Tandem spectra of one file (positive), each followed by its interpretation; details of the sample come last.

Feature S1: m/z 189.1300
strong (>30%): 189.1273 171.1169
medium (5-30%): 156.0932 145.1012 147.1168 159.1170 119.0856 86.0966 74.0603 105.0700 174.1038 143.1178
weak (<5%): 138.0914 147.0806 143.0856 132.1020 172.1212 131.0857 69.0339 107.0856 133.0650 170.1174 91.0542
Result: No confident match or formula. RT = 1.7 min

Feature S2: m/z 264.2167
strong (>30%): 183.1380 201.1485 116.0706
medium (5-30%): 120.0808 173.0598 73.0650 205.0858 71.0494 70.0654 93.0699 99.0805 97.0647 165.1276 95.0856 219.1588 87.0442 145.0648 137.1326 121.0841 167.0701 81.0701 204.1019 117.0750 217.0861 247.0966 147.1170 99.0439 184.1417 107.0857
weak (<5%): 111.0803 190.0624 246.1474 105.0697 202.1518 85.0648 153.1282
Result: Best ion formula, uncertain: C13H30NO4+. (p = 0.81). RT = 1.8 min.
Peaks: m/z 219.1588 C11H23O4+ loss of C2H7N; m/z 201.1485 C11H21O3+ loss of C2H9NO; m/z 183.1380 C11H19O2+ loss of C2H11NO2; m/z 165.1276 C11H17O+ loss of C2H13NO3; m/z 153.1282 C10H17O+ loss of C3H13NO3; m/z 147.1170 C11H15+ loss of C2H15NO4; m/z 137.1326 C10H17+ loss of C3H13NO4; m/z 111.0803 C7H11O+ loss of C6H19NO3; m/z 107.0857 C8H11+ loss of C5H19NO4; m/z 105.0697 C8H9+ loss of C5H21NO4; m/z 99.0805 C6H11O+ loss of C7H19NO3; m/z 99.0439 C5H7O2+ loss of C8H23NO2; m/z 97.0647 C6H9O+ loss of C7H21NO3; m/z 95.0856 C7H11+ loss of C6H19NO4; m/z 93.0699 C7H9+ loss of C6H21NO4; m/z 87.0442 C4H7O2+ loss of C9H23NO2; m/z 85.0648 C5H9O+ loss of C8H21NO3; m/z 81.0701 C6H9+ loss of C7H21NO4; m/z 73.0650 C4H9O+ loss of C9H21NO3; m/z 71.0494 C4H7O+ loss of C9H23NO3

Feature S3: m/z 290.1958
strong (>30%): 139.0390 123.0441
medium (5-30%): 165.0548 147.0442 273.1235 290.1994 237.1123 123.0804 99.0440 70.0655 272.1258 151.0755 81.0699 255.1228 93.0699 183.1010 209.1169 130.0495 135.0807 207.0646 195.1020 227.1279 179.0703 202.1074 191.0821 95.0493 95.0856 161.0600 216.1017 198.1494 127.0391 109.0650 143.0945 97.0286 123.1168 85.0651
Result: C14H28NO5+; most likely C14H24O5 as [M+NH4]+. No structure assigned. A better scan would help confirm this. (p = 0.93). RT = 1.8 min.
Peaks: m/z 290.1994 precursor; m/z 227.1279 C12H19O4+ loss of C2H9NO; m/z 209.1169 C12H17O3+ loss of C2H11NO2; m/z 202.1074 C9H16NO4+ loss of C5H12O; m/z 198.1494 C11H20NO2+ loss of C3H8O3; m/z 195.1020 C11H15O3+ loss of C3H13NO2; m/z 151.0755 C9H11O2+ loss of C5H17NO3; m/z 147.0442 C9H7O2+ loss of C5H21NO3; m/z 139.0390 C7H7O3+ loss of C7H21NO2; m/z 135.0807 C9H11O+ loss of C5H17NO4; m/z 127.0391 C6H7O3+ loss of C8H21NO2; m/z 123.1168 C9H15+ loss of C5H13NO5; m/z 123.0804 C8H11O+ loss of C6H17NO4; m/z 123.0441 C7H7O2+ loss of C7H21NO3; m/z 109.0650 C7H9O+ loss of C7H19NO4; m/z 99.0440 C5H7O2+ loss of C9H21NO3; m/z 97.0286 C5H5O2+ loss of C9H23NO3; m/z 95.0856 C7H11+ loss of C7H17NO5; m/z 95.0493 C6H7O+ loss of C8H21NO4; m/z 93.0699 C7H9+ loss of C7H19NO5; m/z 85.0651 C5H9O+; m/z 81.0699 C6H9+

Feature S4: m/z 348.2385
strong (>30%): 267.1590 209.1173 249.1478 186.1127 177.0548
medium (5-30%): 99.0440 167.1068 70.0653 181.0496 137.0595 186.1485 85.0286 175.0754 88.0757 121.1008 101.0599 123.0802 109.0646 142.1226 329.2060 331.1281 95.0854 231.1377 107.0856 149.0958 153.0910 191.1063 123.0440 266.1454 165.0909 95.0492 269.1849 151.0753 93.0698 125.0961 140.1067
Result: Best ion formula, uncertain: C17H34NO6+. A better scan would help confirm this. (p = 0.63). RT = 1.8 min.
Peaks: m/z 267.1590 C15H23O4+ loss of C2H11NO2; m/z 249.1478 C15H21O3+ loss of C2H13NO3; m/z 231.1377 C15H19O2+ loss of C2H15NO4; m/z 191.1063 C12H15O2+ loss of C5H19NO4; m/z 186.1485 C10H20NO2+ loss of C7H14O4; m/z 186.1127 C9H16NO3+ loss of C8H18O3; m/z 181.0496 C9H9O4+ loss of C8H25NO2; m/z 177.0548 C10H9O3+ loss of C7H25NO3; m/z 175.0754 C11H11O2+ loss of C6H23NO4; m/z 167.1068 C10H15O2+ loss of C7H19NO4; m/z 165.0909 C10H13O2+ loss of C7H21NO4; m/z 153.0910 C9H13O2+ loss of C8H21NO4; m/z 151.0753 C9H11O2+ loss of C8H23NO4; m/z 149.0958 C10H13O+ loss of C7H21NO5; m/z 142.1226 C8H16NO+; m/z 140.1067 C8H14NO+; m/z 137.0595 C8H9O2+; m/z 125.0961 C8H13O+; m/z 123.0802 C8H11O+; m/z 123.0440 C7H7O2+; m/z 121.1008 C9H13+; m/z 109.0646 C7H9O+; m/z 107.0856 C8H11+; m/z 101.0599 C5H9O2+; m/z 99.0440 C5H7O2+; m/z 95.0854 C7H11+; m/z 95.0492 C6H7O+; m/z 93.0698 C7H9+; m/z 88.0757 C4H10NO+; m/z 85.0286 C4H5O2+; m/z 70.0653 C4H8N+

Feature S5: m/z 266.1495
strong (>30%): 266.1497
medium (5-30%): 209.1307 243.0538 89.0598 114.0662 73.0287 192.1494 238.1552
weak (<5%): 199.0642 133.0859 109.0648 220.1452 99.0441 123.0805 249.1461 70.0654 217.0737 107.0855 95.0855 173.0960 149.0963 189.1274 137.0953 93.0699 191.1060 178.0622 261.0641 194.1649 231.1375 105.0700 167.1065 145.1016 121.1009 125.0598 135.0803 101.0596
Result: Precursor loses CO to 238.1552, CH2O2 to 220.1452, C2H2O3 to 192.1494. Fragments with one fitting formula: 149.0963 C10H13O+, 133.0859 C6H13O3+, 125.0598 C7H9O2+, 123.0805 C8H11O+, 121.1009 C9H13+, 109.0648 C7H9O+, 107.0855 C8H11+, 105.0700 C8H9+, 101.0596 C5H9O2+, 99.0441 C5H7O2+, 95.0855 C7H11+, 93.0699 C7H9+, 89.0598 C4H9O2+, 73.0287 C3H5O2+, 70.0654 C4H8N+. Commonly read as 133.0859 (polyethylene glycol unit), 89.0598 (polyethylene glycol unit), 70.0654 (proline immonium), though other structures fit. RT = 1.8 min

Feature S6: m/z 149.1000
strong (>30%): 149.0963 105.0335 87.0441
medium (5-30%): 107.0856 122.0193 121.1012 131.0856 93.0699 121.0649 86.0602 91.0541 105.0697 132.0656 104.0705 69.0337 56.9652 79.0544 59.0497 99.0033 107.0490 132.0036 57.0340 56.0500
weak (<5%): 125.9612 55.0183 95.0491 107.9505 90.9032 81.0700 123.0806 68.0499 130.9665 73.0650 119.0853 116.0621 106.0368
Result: Fragments with one fitting formula: 73.0650 C4H9O+, 59.0497 C3H7O+. RT = 1.8 min

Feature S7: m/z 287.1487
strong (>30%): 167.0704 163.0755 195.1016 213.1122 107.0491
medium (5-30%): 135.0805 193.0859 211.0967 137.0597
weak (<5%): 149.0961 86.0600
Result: C14H23O6+; most likely C14H22O6 as [M+H]+. No structure assigned. (p = 0.86). RT = 1.8 min.
Peaks: m/z 213.1122 C11H17O4+ loss of C3H6O2; m/z 211.0967 C11H15O4+ loss of C3H8O2; m/z 195.1016 C11H15O3+ loss of C3H8O3; m/z 193.0859 C11H13O3+ loss of C3H10O3; m/z 167.0704 C9H11O3+ loss of C5H12O3; m/z 149.0961 C10H13O+ loss of C4H10O5; m/z 137.0597 C8H9O2+ loss of C6H14O4; m/z 135.0805 C9H11O+ loss of C5H12O5; m/z 107.0491 C7H7O+ loss of C7H16O5
Structure candidates for C14H22O6 [M+H]+, most likely first: COc1cc(CCCO)cc(OC)c1OC(CO)CO, p=0.14; something else, p=0.86

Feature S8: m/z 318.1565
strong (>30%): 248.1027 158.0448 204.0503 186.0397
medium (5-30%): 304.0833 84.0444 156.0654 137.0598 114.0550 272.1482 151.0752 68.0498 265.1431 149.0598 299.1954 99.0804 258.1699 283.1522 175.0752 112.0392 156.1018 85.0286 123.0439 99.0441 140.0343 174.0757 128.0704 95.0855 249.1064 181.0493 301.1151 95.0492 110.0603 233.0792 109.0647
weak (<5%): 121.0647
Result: Fragments with one fitting formula: 156.1018 C8H14NO2+, 140.0343 C6H6NO3+, 114.0550 C5H8NO2+, 112.0392 C5H6NO2+, 110.0603 C6H8NO+, 99.0804 C6H11O+, 99.0441 C5H7O2+, 95.0855 C7H11+, 95.0492 C6H7O+, 85.0286 C4H5O2+, 84.0444 C4H6NO+, 68.0498 C4H6N+. Commonly read as 84.0444 (glutamate or glutamine fragment), though other structures fit. RT = 1.8 min

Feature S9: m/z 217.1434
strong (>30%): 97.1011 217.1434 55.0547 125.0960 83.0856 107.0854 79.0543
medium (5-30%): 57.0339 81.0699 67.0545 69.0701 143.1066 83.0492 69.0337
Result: Tentatively the lipid MG 8:0;O (C11H22O5, [M+H-H2O]+). (p = 0.78). RT = 1.9 min.
Peaks: m/z 217.1434 precursor; m/z 143.1066 C8H15O2+ loss of C3H6O2; m/z 125.0960 C8H13O+ loss of C3H8O3; m/z 107.0854 C8H11+ loss of C3H10O4; m/z 97.1011 C7H13+ loss of C4H8O4; m/z 83.0856 C6H11+ loss of C5H10O4; m/z 83.0492 C5H7O+ loss of C6H14O3; m/z 81.0699 C6H9+ loss of C5H12O4; m/z 79.0543 C6H7+ loss of C5H14O4; m/z 69.0701 C5H9+ loss of C6H12O4; m/z 69.0337 C4H5O+ loss of C7H16O3; m/z 67.0545 C5H7+ loss of C6H14O4; m/z 57.0339 C3H5O+ loss of C8H16O3; m/z 55.0547 C4H7+ loss of C7H14O4

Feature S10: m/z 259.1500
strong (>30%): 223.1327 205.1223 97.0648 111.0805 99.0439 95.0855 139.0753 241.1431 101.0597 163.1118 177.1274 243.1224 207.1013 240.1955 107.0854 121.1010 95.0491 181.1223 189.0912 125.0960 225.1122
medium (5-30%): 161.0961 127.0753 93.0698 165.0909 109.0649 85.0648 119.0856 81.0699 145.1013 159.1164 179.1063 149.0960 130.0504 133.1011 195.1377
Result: Fragments with one fitting formula: 159.1164 C12H15+, 145.1013 C11H13+, 133.1011 C10H13+, 121.1010 C9H13+, 119.0856 C9H11+, 107.0854 C8H11+, 95.0855 C7H11+, 93.0698 C7H9+, 81.0699 C6H9+. RT = 1.9 min

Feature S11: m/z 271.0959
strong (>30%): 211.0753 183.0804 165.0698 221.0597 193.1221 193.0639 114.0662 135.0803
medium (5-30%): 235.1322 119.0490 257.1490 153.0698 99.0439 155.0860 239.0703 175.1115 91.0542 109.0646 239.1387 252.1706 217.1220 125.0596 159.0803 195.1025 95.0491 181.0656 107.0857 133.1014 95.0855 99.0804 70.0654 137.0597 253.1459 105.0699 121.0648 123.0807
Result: Precursor loses CH4O to 239.0703, C2H4O2 to 211.0753. Fragments with one fitting formula: 155.0860 C12H11+, 133.1014 C10H13+, 125.0596 C7H9O2+, 123.0807 C8H11O+, 121.0648 C8H9O+, 114.0662 C4H8N3O+, 107.0857 C8H11+, 105.0699 C8H9+, 95.0855 C7H11+, 95.0491 C6H7O+, 91.0542 C7H7+, 70.0654 C4H8N+. Commonly read as 91.0542 (benzyl or tropylium), 70.0654 (proline immonium), though other structures fit. RT = 2.0 min

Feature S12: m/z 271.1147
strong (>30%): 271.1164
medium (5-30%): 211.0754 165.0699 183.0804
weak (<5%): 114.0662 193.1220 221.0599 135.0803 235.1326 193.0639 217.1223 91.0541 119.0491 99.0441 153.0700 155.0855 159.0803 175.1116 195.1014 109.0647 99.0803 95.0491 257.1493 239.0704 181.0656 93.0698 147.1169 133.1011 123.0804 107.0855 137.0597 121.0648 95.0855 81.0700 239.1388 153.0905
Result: Composition C11H20NaO6+; not identified further. Another ion of the same compound would help confirm this. RT = 2.0 min

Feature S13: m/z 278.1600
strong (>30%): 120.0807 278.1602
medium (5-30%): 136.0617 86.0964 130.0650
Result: Composition C12H24NO6+; not identified further. A better scan would help confirm this. (p = 0.93). RT = 2.0 min

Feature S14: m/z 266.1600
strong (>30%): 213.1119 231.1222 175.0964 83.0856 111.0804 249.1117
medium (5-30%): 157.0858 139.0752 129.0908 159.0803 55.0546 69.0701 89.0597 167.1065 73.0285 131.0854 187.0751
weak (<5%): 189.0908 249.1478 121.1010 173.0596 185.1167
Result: Tentatively the lipid MG 8:1;O2 (C11H20O6, [M+NH4]+). (p = 0.77). RT = 2.0 min.
Peaks: m/z 231.1222 C11H19O5+ loss of H2O + NH3; m/z 213.1119 C11H17O4+ loss of 2 H2O + NH3; m/z 185.1167 C10H17O3+ loss of CH7NO3; m/z 175.0964 C8H15O4+ loss of C3H9NO2; m/z 167.1065 C10H15O2+ loss of CH9NO4; m/z 157.0858 C8H13O3+ loss of C3H11NO3; m/z 139.0752 C8H11O2+ loss of C3H13NO4; m/z 131.0854 C10H11+ loss of CH13NO6; m/z 129.0908 C7H13O2+ loss of C4H11NO4; m/z 121.1010 C9H13+ loss of C2H11NO6; m/z 111.0804 C7H11O+ loss of C4H13NO5; m/z 89.0597 C4H9O2+ loss of C7H15NO4; m/z 83.0856 C6H11+ loss of C5H13NO6; m/z 73.0285 C3H5O2+ loss of C8H19NO4; m/z 69.0701 C5H9+ loss of C6H15NO6; m/z 55.0546 C4H7+

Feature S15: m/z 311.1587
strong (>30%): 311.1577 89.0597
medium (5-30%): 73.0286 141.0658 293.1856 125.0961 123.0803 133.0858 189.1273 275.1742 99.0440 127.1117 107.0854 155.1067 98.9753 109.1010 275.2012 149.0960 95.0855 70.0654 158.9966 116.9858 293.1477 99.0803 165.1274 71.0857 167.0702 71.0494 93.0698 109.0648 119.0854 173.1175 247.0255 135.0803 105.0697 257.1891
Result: Ranked ion formulas (unconfirmed): C15H23N2O5+ (77% of fragment height). If right, neutral C15H22N2O5, [M+H]+. If C15H23N2O5+: assigned ions: 189.1273 C13H17O+, 173.1175 C9H17O3+, 167.0702 C9H11O3+, 165.1274 C11H17O+, 155.1067 C9H15O2+, 149.0960 C10H13O+, 141.0658 C6H9N2O2+, 135.0803 C9H11O+, 133.0858 C6H13O3+, 127.1117 C8H15O+, 125.0961 C8H13O+, 123.0803 C8H11O+, 119.0854 C9H11+, 109.1010 C8H13+, 109.0648 C7H9O+, 107.0854 C8H11+, 105.0697 C8H9+, 99.0803 C6H11O+, 99.0440 C5H7O2+, 95.0855 C7H11+, 93.0698 C7H9+, 89.0597 C4H9O2+, 73.0286 C3H5O2+, 71.0857 C5H11+, 71.0494 C4H7O+, 70.0654 C4H8N+. Precursor loses H2O to 293.1477. RT = 2.0 min

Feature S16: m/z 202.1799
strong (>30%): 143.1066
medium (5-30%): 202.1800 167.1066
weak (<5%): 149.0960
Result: [M]+ of C11H24NO2, probably Hexanoylcholine, CCCCCC(=O)OCC[N+](C)(C)C. Class: Organonitrogen compounds. (p = 0.72). RT = 2.0 min.
Peaks: m/z 202.1800 precursor; m/z 143.1066 C8H15O2+ (piece *CCOC(=O)CCCCC)
Structure candidates for C11H24NO2 [M]+, most likely first: Hexanoylcholine, CCCCCC(=O)OCC[N+](C)(C)C, p=0.72; something else, p=0.28

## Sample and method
Source given for the study: environmental samples
MS platform: Q Exactive
Preparation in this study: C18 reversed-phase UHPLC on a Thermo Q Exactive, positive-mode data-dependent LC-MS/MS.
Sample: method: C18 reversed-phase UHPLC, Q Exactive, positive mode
Project: EMP 500 Metabolomics
Keywords: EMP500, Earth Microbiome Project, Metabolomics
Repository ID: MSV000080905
